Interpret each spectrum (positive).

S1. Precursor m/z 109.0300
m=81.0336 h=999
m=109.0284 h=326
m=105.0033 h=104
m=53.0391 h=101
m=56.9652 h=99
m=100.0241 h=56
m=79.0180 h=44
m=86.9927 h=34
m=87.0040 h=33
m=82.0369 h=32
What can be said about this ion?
Ion C6H5O2+, likely [M+H]+ of C6H4O2; structure open. Confidence 0.75. It comes off at 19 s.
Fragment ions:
m/z 53.0391 C4H5+
m/z 79.0180 C5H3O+
m/z 81.0336 C5H5O+
m/z 109.0284 C6H5O2+ (precursor)
Ranked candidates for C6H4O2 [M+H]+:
1,4-benzoquinone, O=C1C=CC(=O)C=C1: 28%
1,2-Benzoquinone, O=C1C=CC=CC1=O: 7%
7-oxabicyclo[2.2.1]hepta-3,5-dien-2-one, O=C1C=C2C=CC1O2: 4%
other: 61%

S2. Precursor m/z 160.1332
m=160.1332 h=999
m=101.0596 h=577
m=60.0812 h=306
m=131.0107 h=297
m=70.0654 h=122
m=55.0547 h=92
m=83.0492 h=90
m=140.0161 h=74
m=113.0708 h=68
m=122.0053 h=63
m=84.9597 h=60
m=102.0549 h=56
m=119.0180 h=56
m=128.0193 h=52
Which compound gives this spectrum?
Tentative composition C8H18NO2+. This scan alone may not settle the call. Confidence 0.90. It comes off at 17 s.
Fragment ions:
m/z 55.0547 C4H7+
m/z 60.0812 C3H10N+
m/z 70.0654 C4H8N+
m/z 83.0492 C5H7O+
m/z 101.0596 C5H9O2+
m/z 102.0549 C4H8NO2+
m/z 160.1332 C8H18NO2+ (precursor)

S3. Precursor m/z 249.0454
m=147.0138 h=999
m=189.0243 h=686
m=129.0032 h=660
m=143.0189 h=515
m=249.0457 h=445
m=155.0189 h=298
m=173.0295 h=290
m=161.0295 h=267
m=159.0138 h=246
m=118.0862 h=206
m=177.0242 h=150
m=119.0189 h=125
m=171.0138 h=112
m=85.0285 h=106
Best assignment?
Precursor loses C2H4O2 to 189.0243. No formula scored well. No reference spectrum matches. It comes off at 16 s.

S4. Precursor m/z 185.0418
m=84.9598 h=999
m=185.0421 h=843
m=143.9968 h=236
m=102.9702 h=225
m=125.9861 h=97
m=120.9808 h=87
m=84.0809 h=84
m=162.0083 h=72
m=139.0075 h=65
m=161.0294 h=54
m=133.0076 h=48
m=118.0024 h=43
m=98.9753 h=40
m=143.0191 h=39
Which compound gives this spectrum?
Tentative composition C6H10NaO5+. This scan alone may not settle the call. Much of the strong signal is not assigned to this ion. It comes off at 14 s.

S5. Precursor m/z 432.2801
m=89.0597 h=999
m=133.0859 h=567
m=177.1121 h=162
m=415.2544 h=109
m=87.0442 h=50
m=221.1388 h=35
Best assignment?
Likely Nonaethylene glycol, OCCOCCOCCOCCOCCOCCOCCOCCOCCO (C18H38O10, [M+NH4]+). Confidence 0.88. It comes off at 8 s.
Fragment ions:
m/z 87.0442 C4H7O2+
m/z 89.0597 C4H9O2+
m/z 133.0859 C6H13O3+
m/z 177.1121 C8H17O4+
m/z 415.2544 C18H39O10+
Ranked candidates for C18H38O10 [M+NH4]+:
Nonaethylene glycol, OCCOCCOCCOCCOCCOCCOCCOCCOCCO: 88%
other: 12%

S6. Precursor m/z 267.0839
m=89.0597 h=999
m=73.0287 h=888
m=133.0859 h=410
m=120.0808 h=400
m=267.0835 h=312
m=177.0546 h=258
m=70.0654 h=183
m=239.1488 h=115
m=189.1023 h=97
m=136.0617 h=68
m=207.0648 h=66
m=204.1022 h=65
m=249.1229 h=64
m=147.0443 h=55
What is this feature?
Fragments with one fitting formula: 120.0808 C8H10N+, 89.0597 C4H9O2+, 73.0287 C3H5O2+, 70.0654 C4H8N+. No formula scored well. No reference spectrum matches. It comes off at 26 s.

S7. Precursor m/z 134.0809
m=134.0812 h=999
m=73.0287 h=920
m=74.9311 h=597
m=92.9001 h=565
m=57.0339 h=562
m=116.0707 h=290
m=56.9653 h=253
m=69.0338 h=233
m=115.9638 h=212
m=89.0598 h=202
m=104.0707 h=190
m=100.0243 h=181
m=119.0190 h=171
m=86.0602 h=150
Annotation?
Ion formula C5H12NO3+; adduct and structure open. It comes off at 13 s.

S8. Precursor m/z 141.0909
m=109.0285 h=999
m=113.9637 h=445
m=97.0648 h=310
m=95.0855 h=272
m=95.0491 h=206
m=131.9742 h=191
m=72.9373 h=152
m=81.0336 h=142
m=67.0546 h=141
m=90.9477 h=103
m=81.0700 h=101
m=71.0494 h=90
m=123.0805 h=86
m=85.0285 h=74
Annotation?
Ion formula C8H13O2+; adduct and structure open. Much of the strong signal is not assigned to this ion. It comes off at 28 s.

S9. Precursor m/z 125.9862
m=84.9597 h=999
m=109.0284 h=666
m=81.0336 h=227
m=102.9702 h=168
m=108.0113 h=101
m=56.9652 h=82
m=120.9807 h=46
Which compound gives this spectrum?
Likely inorganic or metal-containing ion. Confidence 0.80. It comes off at 18 s.

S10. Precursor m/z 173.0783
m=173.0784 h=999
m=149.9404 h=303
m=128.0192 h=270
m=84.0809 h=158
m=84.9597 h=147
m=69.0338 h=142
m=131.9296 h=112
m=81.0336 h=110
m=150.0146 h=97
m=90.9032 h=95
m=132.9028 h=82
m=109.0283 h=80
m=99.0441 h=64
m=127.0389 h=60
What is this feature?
No formula scored well. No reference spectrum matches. It comes off at 13 s.

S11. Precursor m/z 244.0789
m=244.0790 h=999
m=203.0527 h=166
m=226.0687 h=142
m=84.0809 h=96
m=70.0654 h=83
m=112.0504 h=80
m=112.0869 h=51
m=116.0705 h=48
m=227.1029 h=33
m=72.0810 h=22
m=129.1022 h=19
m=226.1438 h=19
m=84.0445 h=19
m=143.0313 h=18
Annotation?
[M+Na]+ of C8H15NO6; a weak lead is N-acetylglucosamine, CC(=O)NC1C(O)OC(CO)C(O)C1O or something close to it. Confidence 0.51. It comes off at 17 s.
Fragment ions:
m/z 70.0654 C4H8N+
m/z 72.0810 C4H10N+
m/z 84.0445 C4H6NO+
m/z 84.0809 C5H10N+
m/z 116.0705 C5H10NO2+
m/z 143.0313 C4H8NaO4+
m/z 203.0527 C6H12NaO6+
m/z 226.0687 C8H13NNaO5+
m/z 244.0790 C8H15NNaO6+ (precursor)
Ranked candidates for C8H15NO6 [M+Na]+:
N-acetylglucosamine, CC(=O)NC1C(O)OC(CO)C(O)C1O: 33%
N-Acetyl-D-Mannosamine, CC(=O)NC(C=O)C(O)C(O)C(O)CO: 12%
other: 55%

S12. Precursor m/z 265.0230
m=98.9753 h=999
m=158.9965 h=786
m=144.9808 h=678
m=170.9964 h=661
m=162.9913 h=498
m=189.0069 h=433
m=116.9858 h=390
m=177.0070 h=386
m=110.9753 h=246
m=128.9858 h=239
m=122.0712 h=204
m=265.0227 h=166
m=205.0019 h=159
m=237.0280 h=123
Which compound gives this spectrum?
Likely calcium adduct ion: CaC7H13O8+. Confidence 0.97. It comes off at 15 s.

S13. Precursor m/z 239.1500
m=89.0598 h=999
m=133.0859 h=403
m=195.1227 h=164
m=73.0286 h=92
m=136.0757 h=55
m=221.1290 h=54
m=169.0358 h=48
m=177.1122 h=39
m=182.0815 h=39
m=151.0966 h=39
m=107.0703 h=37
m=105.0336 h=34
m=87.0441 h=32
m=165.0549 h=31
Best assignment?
Likely pentaethylene glycol, OCCOCCOCCOCCOCCO (C10H22O6, [M+H]+). Confidence 0.77. It comes off at 27 s.
Fragment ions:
m/z 73.0286 C3H5O2+
m/z 89.0598 C4H9O2+
m/z 133.0859 C6H13O3+
m/z 195.1227 C8H19O5+
Ranked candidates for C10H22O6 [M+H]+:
pentaethylene glycol, OCCOCCOCCOCCOCCO: 77%
other: 23%

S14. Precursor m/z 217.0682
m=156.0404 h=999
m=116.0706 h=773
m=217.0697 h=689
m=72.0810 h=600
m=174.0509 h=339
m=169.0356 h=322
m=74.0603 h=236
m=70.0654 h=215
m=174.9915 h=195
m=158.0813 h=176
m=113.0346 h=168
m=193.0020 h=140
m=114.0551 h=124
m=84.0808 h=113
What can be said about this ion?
Fragments with one fitting formula: 114.0551 C5H8NO2+, 113.0346 C4H5N2O2+, 74.0603 C3H8NO+, 70.0654 C4H8N+. No formula scored well. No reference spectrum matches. It comes off at 18 s.

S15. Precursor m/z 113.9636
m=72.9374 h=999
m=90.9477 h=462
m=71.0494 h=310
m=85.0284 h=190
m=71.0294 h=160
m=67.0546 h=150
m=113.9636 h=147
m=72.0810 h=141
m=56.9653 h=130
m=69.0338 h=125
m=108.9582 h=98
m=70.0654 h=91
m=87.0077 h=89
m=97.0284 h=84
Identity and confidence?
No formula scored well. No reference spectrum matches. It comes off at 26 s.

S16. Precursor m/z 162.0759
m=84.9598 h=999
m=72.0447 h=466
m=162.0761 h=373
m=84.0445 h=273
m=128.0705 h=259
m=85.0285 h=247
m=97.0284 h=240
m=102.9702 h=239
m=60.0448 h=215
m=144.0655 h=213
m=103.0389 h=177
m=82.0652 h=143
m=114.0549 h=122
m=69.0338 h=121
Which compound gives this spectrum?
Ion formula C6H12NO4+; adduct and structure open. Confidence 1.00. It comes off at 14 s.
Fragment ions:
m/z 60.0448 C2H6NO+
m/z 69.0338 C4H5O+
m/z 72.0447 C3H6NO+
m/z 82.0652 C5H8N+
m/z 84.0445 C4H6NO+
m/z 85.0285 C4H5O2+
m/z 97.0284 C5H5O2+
m/z 103.0389 C4H7O3+
m/z 114.0549 C5H8NO2+
m/z 144.0655 C6H10NO3+
m/z 162.0761 C6H12NO4+ (precursor)

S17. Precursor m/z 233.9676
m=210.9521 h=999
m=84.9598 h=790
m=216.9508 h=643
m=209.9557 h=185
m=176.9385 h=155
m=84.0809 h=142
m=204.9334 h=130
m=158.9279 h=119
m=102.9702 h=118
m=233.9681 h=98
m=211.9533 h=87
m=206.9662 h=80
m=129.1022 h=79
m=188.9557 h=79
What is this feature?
Likely inorganic or metal-containing ion. Confidence 0.80. It comes off at 14 s.

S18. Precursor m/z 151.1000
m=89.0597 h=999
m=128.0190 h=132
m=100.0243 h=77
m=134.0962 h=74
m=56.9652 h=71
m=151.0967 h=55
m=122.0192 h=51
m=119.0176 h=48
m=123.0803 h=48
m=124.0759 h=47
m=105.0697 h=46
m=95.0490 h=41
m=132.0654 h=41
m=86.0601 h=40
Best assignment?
Fragments with one fitting formula: 134.0962 C9H12N+. No formula scored well. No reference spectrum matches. It comes off at 24 s.

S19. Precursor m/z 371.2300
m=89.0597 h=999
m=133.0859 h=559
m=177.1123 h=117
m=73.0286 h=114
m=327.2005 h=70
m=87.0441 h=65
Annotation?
[M+H]+ of C16H34O9; probably Octaethylene glycol, OCCOCCOCCOCCOCCOCCOCCOCCO or a near isomer. Confidence 0.77. It comes off at 27 s.
Fragment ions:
m/z 73.0286 C3H5O2+
m/z 87.0441 C4H7O2+
m/z 89.0597 C4H9O2+
m/z 133.0859 C6H13O3+
m/z 177.1123 C8H17O4+
m/z 327.2005 C14H31O8+
Ranked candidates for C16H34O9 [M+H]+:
Octaethylene glycol, OCCOCCOCCOCCOCCOCCOCCOCCO: 46%
other: 54%

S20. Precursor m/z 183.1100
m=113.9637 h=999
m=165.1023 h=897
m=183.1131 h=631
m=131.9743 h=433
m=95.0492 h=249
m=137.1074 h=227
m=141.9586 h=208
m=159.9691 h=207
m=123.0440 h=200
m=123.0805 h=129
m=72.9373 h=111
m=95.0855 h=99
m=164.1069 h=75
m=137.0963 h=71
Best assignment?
Ion C9H15N2O2+, likely [M+H]+ of C9H14N2O2; structure open. It comes off at 28 s.

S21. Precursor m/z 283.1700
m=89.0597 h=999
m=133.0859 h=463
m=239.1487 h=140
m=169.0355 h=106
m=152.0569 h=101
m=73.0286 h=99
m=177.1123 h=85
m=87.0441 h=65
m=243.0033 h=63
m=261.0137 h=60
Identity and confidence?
Fragments with one fitting formula: 89.0597 C4H9O2+, 87.0441 C4H7O2+, 73.0286 C3H5O2+. No formula scored well. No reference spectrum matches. It comes off at 21 s.

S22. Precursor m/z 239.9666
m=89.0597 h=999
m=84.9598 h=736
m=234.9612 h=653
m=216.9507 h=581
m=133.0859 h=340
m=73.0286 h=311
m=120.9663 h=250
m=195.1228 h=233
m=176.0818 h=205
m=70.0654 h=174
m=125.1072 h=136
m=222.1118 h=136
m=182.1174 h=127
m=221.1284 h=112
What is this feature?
Likely inorganic or metal-containing ion. This scan alone may not settle the call. Confidence 0.78. It comes off at 16 s.

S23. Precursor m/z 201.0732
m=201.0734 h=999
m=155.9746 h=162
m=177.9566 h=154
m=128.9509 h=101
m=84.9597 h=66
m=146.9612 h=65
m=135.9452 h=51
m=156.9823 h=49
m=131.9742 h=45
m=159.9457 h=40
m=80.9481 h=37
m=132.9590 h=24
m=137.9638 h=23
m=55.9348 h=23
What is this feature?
Likely inorganic or metal-containing ion. Confidence 0.80. It comes off at 7 s.

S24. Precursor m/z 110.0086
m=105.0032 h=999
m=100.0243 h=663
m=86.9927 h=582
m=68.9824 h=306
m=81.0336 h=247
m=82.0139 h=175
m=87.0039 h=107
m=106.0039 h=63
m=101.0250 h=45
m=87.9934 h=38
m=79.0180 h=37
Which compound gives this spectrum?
Likely magnesium adduct ion: MgC3H4NO2+. Confidence 0.96. It comes off at 13 s.

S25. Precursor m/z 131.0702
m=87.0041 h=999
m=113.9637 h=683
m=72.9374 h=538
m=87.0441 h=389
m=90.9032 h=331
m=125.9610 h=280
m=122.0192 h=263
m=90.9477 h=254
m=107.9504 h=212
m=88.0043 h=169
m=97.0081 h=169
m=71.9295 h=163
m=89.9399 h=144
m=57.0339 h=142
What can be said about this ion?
Tentative composition C6H11O3+. This scan alone may not settle the call. Much of the strong signal is not assigned to this ion. It comes off at 10 s.

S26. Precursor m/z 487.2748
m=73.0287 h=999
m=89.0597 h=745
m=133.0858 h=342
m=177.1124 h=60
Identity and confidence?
Tentative composition C21H43O12+. Confidence 0.54. It comes off at 11 s.
Fragment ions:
m/z 73.0287 C3H5O2+
m/z 89.0597 C4H9O2+
m/z 133.0858 C6H13O3+
m/z 177.1124 C8H17O4+
Ranked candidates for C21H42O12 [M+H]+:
O=COCCOCCOCCOCCOCCOCCOCCOCCOCCOCCO (in silico): 14%
other: 86%

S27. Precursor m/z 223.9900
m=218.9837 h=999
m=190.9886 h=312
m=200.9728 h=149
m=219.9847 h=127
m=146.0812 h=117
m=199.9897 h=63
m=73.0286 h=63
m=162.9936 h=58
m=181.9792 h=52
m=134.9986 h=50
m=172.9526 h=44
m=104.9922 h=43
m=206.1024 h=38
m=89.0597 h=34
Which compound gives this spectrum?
Likely metal adduct ion. Confidence 0.58. It comes off at 14 s.

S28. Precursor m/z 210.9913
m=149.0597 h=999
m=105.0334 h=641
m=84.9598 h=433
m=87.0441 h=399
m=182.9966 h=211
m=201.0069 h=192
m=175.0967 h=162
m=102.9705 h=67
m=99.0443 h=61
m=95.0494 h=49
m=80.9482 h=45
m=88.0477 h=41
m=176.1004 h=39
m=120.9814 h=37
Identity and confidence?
Precursor loses CO to 182.9966. Fragments with one fitting formula: 87.0441 C4H7O2+. No formula scored well. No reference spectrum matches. It comes off at 11 s.

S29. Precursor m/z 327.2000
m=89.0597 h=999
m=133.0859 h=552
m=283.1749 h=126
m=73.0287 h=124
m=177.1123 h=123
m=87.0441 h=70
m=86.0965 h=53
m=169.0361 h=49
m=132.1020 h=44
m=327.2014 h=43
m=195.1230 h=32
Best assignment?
Likely heptaethylene glycol, OCCOCCOCCOCCOCCOCCOCCO (C14H30O8, [M+H]+). Confidence 0.72. It comes off at 21 s.
Fragment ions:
m/z 73.0287 C3H5O2+
m/z 87.0441 C4H7O2+
m/z 89.0597 C4H9O2+
m/z 133.0859 C6H13O3+
m/z 177.1123 C8H17O4+
m/z 283.1749 C12H27O7+
m/z 327.2014 C14H31O8+ (precursor)
Ranked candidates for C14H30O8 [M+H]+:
heptaethylene glycol, OCCOCCOCCOCCOCCOCCOCCO: 72%
other: 28%

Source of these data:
Source given for the study: environmental samples
MS platform: Q Exactive
Preparation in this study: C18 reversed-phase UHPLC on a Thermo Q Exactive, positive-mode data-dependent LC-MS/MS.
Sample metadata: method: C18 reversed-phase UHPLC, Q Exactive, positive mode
Dataset: EMP 500 Metabolomics
